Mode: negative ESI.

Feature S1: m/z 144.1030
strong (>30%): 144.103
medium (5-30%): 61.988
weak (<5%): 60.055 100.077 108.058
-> Ion formula probably C7H14NO2-.

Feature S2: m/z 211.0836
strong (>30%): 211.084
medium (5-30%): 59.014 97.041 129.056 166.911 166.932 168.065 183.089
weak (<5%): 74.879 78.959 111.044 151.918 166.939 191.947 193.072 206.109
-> Likely formula C8H12N4O3 ([M-H]-, ion C8H11N4O3-). Estimated probability 0.80.
Ranked candidates for C8H12N4O3 [M-H]-: CN(C=O)c1c(N)n(C)c(=O)n(C)c1=O 13%; CN1c2c(c(=O)n(C)c(=O)n2C)NC1O (in silico) 4%; something else 83%
Assigned peaks: 59.014 = C2H3O2- (C6H8N4O lost); 97.041 = C4H5N2O- (C4H6N2O2 lost); 111.044 = C4H5N3O-•; 129.056 = C6H9O3- (C2H2N4 lost); 168.065 = C6H8N4O2-•; 183.089 = C7H11N4O2- (CO lost); 193.072 = C8H9N4O2- (H2O lost); 211.084 = precursor

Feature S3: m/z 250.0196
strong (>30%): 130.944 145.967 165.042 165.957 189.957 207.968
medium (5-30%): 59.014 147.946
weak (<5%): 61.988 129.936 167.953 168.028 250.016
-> Likely inorganic or metal-containing ion. Estimated probability 0.65.

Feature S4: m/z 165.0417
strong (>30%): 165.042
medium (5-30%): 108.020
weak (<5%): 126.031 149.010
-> [M-H]- of C6H6N4O2; a weak lead is 1-Methylxanthine, Cn1c(=O)[nH]c2nc[nH]c2c1=O or something close to it. Estimated probability 0.67.
Ranked candidates for C6H6N4O2 [M-H]-: 1-Methylxanthine, Cn1c(=O)[nH]c2nc[nH]c2c1=O 25%; something else 75%
Assigned peaks: 108.020 = C4H2N3O- (C2H3NO lost); 126.031 = C4H4N3O2- (C2HN lost); 165.042 = precursor

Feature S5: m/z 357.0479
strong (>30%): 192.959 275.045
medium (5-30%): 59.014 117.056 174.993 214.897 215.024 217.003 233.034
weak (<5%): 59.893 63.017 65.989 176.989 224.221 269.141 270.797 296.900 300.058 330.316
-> Unassigned.

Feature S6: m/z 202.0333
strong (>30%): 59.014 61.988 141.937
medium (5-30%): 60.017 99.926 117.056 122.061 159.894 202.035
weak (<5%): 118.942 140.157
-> Not annotated.

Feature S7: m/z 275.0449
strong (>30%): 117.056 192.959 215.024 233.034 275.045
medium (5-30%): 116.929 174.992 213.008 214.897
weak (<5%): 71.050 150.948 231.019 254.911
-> Neutral losses: C2H2O to 233.034, C2H4O2 to 215.024.

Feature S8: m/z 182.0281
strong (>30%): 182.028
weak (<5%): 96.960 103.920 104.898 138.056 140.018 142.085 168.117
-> Likely formula C8H9NO2S ([M-H]-, ion C8H8NO2S-).
